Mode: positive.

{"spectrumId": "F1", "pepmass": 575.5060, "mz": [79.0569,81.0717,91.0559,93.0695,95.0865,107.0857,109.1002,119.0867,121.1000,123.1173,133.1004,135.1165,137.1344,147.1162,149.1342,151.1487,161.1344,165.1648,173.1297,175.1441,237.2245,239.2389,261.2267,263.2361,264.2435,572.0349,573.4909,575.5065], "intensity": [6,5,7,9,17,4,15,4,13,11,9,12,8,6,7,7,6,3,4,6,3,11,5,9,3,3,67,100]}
Ion formula probably C37H67O4+. This scan alone may not settle the call. Elutes at 599 s.

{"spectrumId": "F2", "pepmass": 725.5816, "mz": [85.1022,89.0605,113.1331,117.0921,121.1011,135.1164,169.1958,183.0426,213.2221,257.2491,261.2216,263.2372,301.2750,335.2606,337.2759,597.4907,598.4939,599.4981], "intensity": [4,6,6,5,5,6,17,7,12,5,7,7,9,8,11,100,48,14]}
By mass alone: 169.1958 C12H25+, 135.1164 C10H15+, 121.1011 C9H13+, 113.1331 C8H17+, 89.0605 C4H9O2+. Formula: undetermined. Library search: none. Elutes at 580 s.

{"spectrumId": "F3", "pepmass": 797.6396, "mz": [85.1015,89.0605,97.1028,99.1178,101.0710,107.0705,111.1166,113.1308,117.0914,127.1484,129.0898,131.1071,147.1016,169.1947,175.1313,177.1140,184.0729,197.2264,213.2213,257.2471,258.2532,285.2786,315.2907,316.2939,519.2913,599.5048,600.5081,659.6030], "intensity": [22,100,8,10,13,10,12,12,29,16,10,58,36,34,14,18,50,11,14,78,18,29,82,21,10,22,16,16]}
By mass alone: 169.1947 C12H25+, 131.1071 C7H15O2+, 117.0914 C6H13O2+, 89.0605 C4H9O2+, 85.1015 C6H13+. Often a marker: 89.0605 (polyethylene glycol unit); isomers are possible. Formula: undetermined. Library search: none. Elutes at 611 s.

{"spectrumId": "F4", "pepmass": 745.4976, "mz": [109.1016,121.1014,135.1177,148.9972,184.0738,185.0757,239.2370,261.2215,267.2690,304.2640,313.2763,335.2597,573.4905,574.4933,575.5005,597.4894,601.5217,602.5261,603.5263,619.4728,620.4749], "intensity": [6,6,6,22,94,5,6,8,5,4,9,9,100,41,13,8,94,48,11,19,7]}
By mass alone: 135.1177 C10H15+, 121.1014 C9H13+, 109.1016 C8H13+. Formula: undetermined. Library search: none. Elutes at 595 s.

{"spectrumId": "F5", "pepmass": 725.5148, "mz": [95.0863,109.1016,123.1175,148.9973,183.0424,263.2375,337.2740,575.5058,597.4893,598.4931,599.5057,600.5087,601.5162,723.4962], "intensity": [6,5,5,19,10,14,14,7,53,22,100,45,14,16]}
Peaks explained: 599.5057 C39H67O4+, 597.4893 C39H65O4+. C41H74O8P+; most likely C41H73O8P as [M+H]+. No structure assigned. Elutes at 603 s.
Possible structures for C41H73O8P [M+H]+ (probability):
- CCCCCC=CCC=CCCCCCCCC(=O)OCC(COP(=O)(O)OCC)OC(=O)CCCCCCCC=CCC=CCCCCC 0.30
- CCC=CCC=CCC=CCCCCCCCCCC(=O)OC(COC(=O)CCCCCCCC=CCCCCCC)COP(=O)(O)OCC 0.09
- something else 0.61

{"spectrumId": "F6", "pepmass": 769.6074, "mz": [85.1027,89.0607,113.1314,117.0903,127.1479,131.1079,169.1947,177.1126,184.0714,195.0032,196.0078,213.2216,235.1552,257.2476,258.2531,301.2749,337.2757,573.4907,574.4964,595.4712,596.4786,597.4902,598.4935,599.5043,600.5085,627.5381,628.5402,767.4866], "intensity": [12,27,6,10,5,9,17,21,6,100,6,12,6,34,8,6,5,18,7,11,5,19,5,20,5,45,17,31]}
By mass alone: 169.1947 C12H25+, 127.1479 C9H19+, 113.1314 C8H17+, 89.0607 C4H9O2+. Often a marker: 89.0607 (polyethylene glycol unit); isomers are possible. Formula: undetermined. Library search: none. Elutes at 577 s.

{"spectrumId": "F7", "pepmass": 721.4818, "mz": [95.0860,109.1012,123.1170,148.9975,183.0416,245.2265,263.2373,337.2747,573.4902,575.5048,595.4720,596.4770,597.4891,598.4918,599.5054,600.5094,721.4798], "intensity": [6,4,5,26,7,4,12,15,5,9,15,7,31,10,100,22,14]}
Ion formula probably C39H71NaO8P+. Elutes at 613 s.

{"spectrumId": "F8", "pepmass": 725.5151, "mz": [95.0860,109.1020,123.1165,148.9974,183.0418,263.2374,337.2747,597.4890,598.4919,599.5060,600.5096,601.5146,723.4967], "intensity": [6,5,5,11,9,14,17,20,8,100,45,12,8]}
Peaks explained: 599.5060 C39H67O4+, 337.2747 C21H37O3+, 263.2374 C18H31O+, 183.0418 C5H12O5P+, 109.1020 C8H13+, 95.0860 C7H11+. C41H74O8P+; most likely C41H73O8P as [M+H]+. No structure assigned. Elutes at 609 s.
Possible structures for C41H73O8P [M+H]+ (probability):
- CCCCCC=CCC=CCCCCCCCC(=O)OCC(COP(=O)(O)OCC)OC(=O)CCCCCCCC=CCC=CCCCCC 0.30
- CCC=CCC=CCC=CCCCCCCCCCC(=O)OC(COC(=O)CCCCCCCC=CCCCCCC)COP(=O)(O)OCC 0.09
- something else 0.61

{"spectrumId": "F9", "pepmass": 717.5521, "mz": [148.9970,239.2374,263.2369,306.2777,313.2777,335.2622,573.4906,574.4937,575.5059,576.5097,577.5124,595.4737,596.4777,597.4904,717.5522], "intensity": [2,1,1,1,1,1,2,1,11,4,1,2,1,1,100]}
Ion formula probably C39H78N2O7P+. Another ion of the same compound would help confirm this. Elutes at 606 s.

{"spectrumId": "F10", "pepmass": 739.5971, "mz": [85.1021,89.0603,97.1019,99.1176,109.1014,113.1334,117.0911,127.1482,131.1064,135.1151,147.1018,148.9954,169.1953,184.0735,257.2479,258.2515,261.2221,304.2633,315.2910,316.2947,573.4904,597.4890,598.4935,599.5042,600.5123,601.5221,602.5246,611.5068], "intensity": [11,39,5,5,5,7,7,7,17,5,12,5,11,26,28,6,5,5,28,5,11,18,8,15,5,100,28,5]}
By mass alone: 169.1953 C12H25+, 147.1018 C7H15O3+, 113.1334 C8H17+, 89.0603 C4H9O2+, 85.1021 C6H13+. Often a marker: 89.0603 (polyethylene glycol unit); isomers are possible. Formula: undetermined. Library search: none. Elutes at 599 s.

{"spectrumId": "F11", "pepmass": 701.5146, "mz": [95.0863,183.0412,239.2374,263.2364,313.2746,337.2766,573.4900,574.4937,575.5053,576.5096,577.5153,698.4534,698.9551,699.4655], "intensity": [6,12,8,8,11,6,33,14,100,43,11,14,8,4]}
Peaks explained: 575.5053 C37H67O4+, 573.4900 C37H65O4+, 183.0412 C5H12O5P+. Tentatively 1-palmitoyl-2-linoleoyl-glycero-3-phosphoethanol, CCCCCC=CCC=CCCCCCCCC(=O)OC(COC(=O)CCCCCCCCCCCCCCC)COP(=O)(O)OCC or a related isomer (C39H73O8P, [M+H]+). Likely class: Glycerophospholipids. Elutes at 598 s.
Possible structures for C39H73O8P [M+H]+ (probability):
- 1-palmitoyl-2-linoleoyl-glycero-3-phosphoethanol, CCCCCC=CCC=CCCCCCCCC(=O)OC(COC(=O)CCCCCCCCCCCCCCC)COP(=O)(O)OCC 0.55
- CCCCCC=CCC=CCCCCCCCC(=O)OCC(COP(=O)(O)OCC)OC(=O)CCCCCCCCCCCCCCC 0.13
- CCCCCC=CCC=CCCCCCCCC(=O)OC(COC(=O)C(C)CCCCCCCCCCCCC)COP(=O)(O)OCC 0.03
- something else 0.29

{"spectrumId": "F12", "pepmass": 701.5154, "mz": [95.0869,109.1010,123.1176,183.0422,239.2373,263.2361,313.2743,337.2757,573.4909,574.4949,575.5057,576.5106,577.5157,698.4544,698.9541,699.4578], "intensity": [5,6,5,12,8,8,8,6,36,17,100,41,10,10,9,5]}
Fragment formulas: 575.5057 C37H67O4+, 573.4909 C37H65O4+. Tentatively 1-palmitoyl-2-linoleoyl-glycero-3-phosphoethanol, CCCCCC=CCC=CCCCCCCCC(=O)OC(COC(=O)CCCCCCCCCCCCCCC)COP(=O)(O)OCC or a related isomer (C39H73O8P, [M+H]+). Likely class: Glycerophospholipids. Elutes at 600 s.
Possible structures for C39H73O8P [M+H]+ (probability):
- 1-palmitoyl-2-linoleoyl-glycero-3-phosphoethanol, CCCCCC=CCC=CCCCCCCCC(=O)OC(COC(=O)CCCCCCCCCCCCCCC)COP(=O)(O)OCC 0.55
- CCCCCC=CCC=CCCCCCCCC(=O)OCC(COP(=O)(O)OCC)OC(=O)CCCCCCCCCCCCCCC 0.13
- CCCCCC=CCC=CCCCCCCCC(=O)OC(COC(=O)C(C)CCCCCCCCCCCCC)COP(=O)(O)OCC 0.03
- something else 0.29

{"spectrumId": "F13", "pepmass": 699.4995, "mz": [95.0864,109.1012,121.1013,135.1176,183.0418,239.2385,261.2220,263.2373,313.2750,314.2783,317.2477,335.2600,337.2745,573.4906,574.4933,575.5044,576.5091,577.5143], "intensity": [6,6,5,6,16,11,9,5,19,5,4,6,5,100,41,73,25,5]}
Fragment formulas: 575.5044 C37H67O4+, 573.4906 C37H65O4+, 313.2750 C19H37O3+, 261.2220 C18H29O+, 183.0418 C5H12O5P+, 95.0864 C7H11+. Tentatively CCC=CCC=CCC=CCCCCCCCC(=O)OC(COC(=O)CCCCCCCCCCCCCCC)COP(=O)(O)OCC or a related isomer (C39H71O8P, [M+H]+). Likely class: Glycerophospholipids. Elutes at 616 s.
Possible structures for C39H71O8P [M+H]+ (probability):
- CCC=CCC=CCC=CCCCCCCCC(=O)OC(COC(=O)CCCCCCCCCCCCCCC)COP(=O)(O)OCC 0.65
- something else 0.35

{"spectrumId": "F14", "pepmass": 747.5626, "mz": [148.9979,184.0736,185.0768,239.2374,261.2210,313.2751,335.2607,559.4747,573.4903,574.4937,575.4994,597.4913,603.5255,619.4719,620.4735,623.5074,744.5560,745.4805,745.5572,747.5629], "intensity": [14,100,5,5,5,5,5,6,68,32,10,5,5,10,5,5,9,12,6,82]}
Tentative formulas, best first: C40H80N2O8P+ 0.13. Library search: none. Elutes at 585 s.

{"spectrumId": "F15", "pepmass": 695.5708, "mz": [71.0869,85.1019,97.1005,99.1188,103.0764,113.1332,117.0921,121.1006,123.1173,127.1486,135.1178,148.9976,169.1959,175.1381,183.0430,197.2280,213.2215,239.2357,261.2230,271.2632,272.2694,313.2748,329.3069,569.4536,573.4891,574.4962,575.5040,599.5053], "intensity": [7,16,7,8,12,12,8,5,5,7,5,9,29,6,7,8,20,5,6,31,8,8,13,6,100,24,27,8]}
By mass alone: 169.1959 C12H25+, 127.1486 C9H19+, 113.1332 C8H17+, 103.0764 C5H11O2+, 85.1019 C6H13+. Formula: undetermined. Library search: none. Elutes at 606 s.

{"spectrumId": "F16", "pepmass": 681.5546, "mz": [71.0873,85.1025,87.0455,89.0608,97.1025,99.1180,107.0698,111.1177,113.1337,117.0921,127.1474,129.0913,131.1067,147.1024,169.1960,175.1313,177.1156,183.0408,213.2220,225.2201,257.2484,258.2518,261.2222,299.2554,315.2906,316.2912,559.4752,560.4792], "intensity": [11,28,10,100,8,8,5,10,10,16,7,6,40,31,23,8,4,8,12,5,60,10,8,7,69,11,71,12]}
By mass alone: 169.1960 C12H25+, 129.0913 C7H13O2+, 127.1474 C9H19+, 111.1177 C8H15+. Formula: undetermined. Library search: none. Elutes at 586 s.

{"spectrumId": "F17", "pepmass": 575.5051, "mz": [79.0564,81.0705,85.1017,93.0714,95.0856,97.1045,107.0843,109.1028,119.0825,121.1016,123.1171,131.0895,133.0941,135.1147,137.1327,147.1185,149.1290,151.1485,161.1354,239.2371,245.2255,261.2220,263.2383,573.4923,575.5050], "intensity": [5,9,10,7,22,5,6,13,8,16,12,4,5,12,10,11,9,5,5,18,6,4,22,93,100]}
Ion formula probably C37H67O4+. Elutes at 601 s.

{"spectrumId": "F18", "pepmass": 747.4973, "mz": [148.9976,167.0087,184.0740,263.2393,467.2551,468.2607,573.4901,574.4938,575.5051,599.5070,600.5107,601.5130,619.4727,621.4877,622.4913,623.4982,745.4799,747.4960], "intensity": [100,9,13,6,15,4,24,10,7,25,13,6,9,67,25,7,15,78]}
Tentatively CCCCCC=CCC=CCCCCCCCC(=O)OCC(COP(=O)(O)OCC)OC(=O)CCCCCCCC=CCC=CCCCCC or a related isomer (C41H73O8P, [M+Na]+). Elutes at 612 s.
Possible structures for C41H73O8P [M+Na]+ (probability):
- CCCCCC=CCC=CCCCCCCCC(=O)OCC(COP(=O)(O)OCC)OC(=O)CCCCCCCC=CCC=CCCCCC 0.51
- CCCC=CCC=CCCCCCCCC(=O)OCC(COP(=O)(O)OCC)OC(=O)CCCCCCCCCC=CCC=CCCCCC 0.07
- CCCCC=CCC=CCCCCCCCC(=O)OCC(COP(=O)(O)OCC)OC(=O)CCCCCCCC=CCC=CCCCCCC 0.03
- something else 0.39

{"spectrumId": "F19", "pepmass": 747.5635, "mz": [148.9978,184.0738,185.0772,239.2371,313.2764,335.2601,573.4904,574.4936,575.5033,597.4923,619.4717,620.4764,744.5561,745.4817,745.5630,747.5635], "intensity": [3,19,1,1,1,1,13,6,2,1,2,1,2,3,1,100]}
Tentative formulas, best first: C40H80N2O8P+ 0.09. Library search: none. Elutes at 581 s.

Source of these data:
Source given for the study: food metagenome
Acquired on: maXis
This injection: material: food; method: C18 reverse phase, positive ESI, maXis Impact HD
Title: GFOP - Food - Plate1-26;28
